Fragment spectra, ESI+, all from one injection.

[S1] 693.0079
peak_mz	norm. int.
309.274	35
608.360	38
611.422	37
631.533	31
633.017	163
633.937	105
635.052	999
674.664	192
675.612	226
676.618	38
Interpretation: Likely inorganic or metal-containing ion. This scan alone may not settle the call. tR 4759 s.

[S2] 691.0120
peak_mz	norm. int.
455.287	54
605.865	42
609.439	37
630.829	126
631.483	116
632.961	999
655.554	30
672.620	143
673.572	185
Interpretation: Likely inorganic or metal-containing ion. This scan alone may not settle the call. tR 4765 s.

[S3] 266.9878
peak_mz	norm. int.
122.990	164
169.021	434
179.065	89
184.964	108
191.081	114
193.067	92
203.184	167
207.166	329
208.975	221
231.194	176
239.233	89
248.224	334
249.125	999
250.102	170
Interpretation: Likely inorganic or metal-containing ion. This scan alone may not settle the call. tR 4787 s.

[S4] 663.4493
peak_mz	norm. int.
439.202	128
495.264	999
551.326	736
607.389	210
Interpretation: Tentatively Tris(2,4-di-tert-butylphenyl)phosphate, CC(C)(C)c1ccc(OP(=O)(Oc2ccc(C(C)(C)C)cc2C(C)(C)C)Oc2ccc(C(C)(C)C)cc2C(C)(C)C)c(C(C)(C)C)c1 (C42H63O4P, [M+H]+). Likely class: Organic phosphoric acids and derivatives. tR 4773 s.
Structure candidates for C42H63O4P [M+H]+, most likely first: Tris(2,4-di-tert-butylphenyl)phosphate, CC(C)(C)c1ccc(OP(=O)(Oc2ccc(C(C)(C)C)cc2C(C)(C)C)Oc2ccc(C(C)(C)C)cc2C(C)(C)C)c(C(C)(C)C)c1 (0.54) | tris(3,5-ditert-butylphenyl) phosphate, CC(C)(C)c1cc(OP(=O)(Oc2cc(C(C)(C)C)cc(C(C)(C)C)c2)Oc2cc(C(C)(C)C)cc(C(C)(C)C)c2)cc(C(C)(C)C)c1 (0.04) | something else (0.42)
Peak formulas, by exact mass: 439.202 C26H32O4P+ | 495.264 C30H40O4P+ (loss of C12H24) | 551.326 C34H48O4P+ (loss of C8H16) | 607.389 C38H56O4P+ (loss of C4H8)

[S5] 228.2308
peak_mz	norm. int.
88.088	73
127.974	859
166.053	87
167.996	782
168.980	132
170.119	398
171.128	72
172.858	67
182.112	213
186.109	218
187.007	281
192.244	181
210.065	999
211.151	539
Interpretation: Ion formula probably C14H30NO+. This scan alone may not settle the call. Much of the strong signal is not assigned to this ion. tR 4783 s.

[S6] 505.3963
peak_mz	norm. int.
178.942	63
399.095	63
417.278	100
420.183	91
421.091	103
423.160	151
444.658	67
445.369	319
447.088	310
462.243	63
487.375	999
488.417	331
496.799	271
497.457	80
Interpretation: Ion formula probably C30H53N2O4+. This scan alone may not settle the call. tR 4773 s.

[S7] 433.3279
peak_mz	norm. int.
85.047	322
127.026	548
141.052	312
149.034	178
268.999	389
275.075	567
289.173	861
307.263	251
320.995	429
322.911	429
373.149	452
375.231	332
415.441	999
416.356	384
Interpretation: Ion formula probably C27H45O4+. Much of the strong signal is not assigned to this ion. tR 4799 s.

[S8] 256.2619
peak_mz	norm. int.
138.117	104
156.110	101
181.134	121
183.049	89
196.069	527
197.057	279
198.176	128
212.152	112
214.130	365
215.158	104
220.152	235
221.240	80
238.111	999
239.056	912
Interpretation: Ion formula probably C16H34NO+. Much of the strong signal is not assigned to this ion. tR 4790 s.

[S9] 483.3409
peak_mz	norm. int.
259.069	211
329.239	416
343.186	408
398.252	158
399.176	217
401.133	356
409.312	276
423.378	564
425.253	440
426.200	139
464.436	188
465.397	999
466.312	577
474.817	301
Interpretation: Composition C29H48NaO4+; not identified further. This scan alone may not settle the call. tR 4777 s.

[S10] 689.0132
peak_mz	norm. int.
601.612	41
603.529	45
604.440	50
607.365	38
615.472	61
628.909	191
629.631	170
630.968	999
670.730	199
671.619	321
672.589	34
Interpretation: Likely inorganic or metal-containing ion. tR 4800 s.

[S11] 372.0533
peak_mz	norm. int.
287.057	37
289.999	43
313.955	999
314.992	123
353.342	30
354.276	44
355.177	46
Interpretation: Likely inorganic or metal-containing ion. This scan alone may not settle the call. tR 4763 s.

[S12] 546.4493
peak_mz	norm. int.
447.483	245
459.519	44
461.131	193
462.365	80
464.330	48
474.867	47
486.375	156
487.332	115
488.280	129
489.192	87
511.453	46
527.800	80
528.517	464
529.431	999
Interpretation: Ion formula probably C34H60NO4+. This scan alone may not settle the call. Much of the strong signal is not assigned to this ion. tR 4798 s.

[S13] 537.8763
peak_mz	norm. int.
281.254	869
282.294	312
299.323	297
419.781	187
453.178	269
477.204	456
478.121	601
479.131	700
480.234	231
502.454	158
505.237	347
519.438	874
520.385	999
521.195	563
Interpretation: Likely inorganic or metal-containing ion. This scan alone may not settle the call. tR 4767 s.

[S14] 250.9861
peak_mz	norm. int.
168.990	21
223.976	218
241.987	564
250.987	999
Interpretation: Likely inorganic or metal-containing ion. tR 4777 s.

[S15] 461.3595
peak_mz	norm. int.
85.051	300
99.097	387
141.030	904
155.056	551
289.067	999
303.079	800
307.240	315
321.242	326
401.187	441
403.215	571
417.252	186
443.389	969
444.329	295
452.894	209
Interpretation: Ion formula probably C29H49O4+. This scan alone may not settle the call. Much of the strong signal is not assigned to this ion. tR 4789 s.

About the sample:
Source: Homo sapiens
MS platform: LTQ Orbitrap Velos
Preparation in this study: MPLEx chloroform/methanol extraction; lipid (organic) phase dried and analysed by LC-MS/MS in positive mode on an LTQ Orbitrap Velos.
Method: lipidomics, positive mode
Time: 7 hours
Material: Calu-3 2B4 cells
Treatment: MERS-CoV delta4b mutant infection
Dataset: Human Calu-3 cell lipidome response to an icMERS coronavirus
